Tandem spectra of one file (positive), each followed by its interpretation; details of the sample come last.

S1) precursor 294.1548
84.045 (13, C4H6NO+), 84.081 (16, C5H10N+), 102.055 (12, C4H8NO2+), 112.039 (13, C5H6NO2+), 120.082 (15), 127.039 (12, C6H7O3+), 129.101 (21), 130.086 (24, C6H12NO2+), 136.076 (17, C8H10NO+), 147.114 (14), 150.056 (14, C8H8NO2+), 161.071 (16), 170.061 (20), 212.128 (47, C11H18NO3+ (loss of CH6O4)), 216.065 (16), 230.139 (100, C11H20NO4+ (loss of CH2O2 + H2O)), 258.134 (54, C12H20NO5+ (loss of 2 H2O)), 276.148 (16, C12H22NO6+ (loss of H2O))
ID: Ion formula probably C12H24NO7+. tR 24 s.
Chance of each structure for C12H23NO7 [M+H]+: CC(C)CC(NC(C=O)C(O)C(O)C(O)CO)C(=O)O (24%) | none of these (76%)

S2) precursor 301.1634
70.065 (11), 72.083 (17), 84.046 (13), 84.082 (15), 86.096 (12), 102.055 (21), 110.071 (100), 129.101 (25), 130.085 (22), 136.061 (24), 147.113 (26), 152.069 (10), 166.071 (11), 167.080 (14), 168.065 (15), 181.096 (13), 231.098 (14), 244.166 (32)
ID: Small ions: 102.055 C4H8NO2+, 86.096 C5H12N+, 84.082 C5H10N+, 84.046 C4H6NO+, 70.065 C4H8N+. Often a marker: 84.082 (lysine or pipecolate immonium); isomers are possible. No formula scored well. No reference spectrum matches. tR 25 s.

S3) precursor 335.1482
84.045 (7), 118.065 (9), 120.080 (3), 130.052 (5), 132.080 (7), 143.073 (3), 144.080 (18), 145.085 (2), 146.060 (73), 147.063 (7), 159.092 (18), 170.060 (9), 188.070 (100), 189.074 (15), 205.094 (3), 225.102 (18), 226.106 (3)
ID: Ion C13H24N3O5S+, likely [M+H]+ of C13H23N3O5S; structure open. Likely class: Carboxylic acids and derivatives. What was isolated is the M+1 isotope of that ion. tR 147 s.

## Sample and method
Source: Mus musculus
Mass spectrometer: impact
Study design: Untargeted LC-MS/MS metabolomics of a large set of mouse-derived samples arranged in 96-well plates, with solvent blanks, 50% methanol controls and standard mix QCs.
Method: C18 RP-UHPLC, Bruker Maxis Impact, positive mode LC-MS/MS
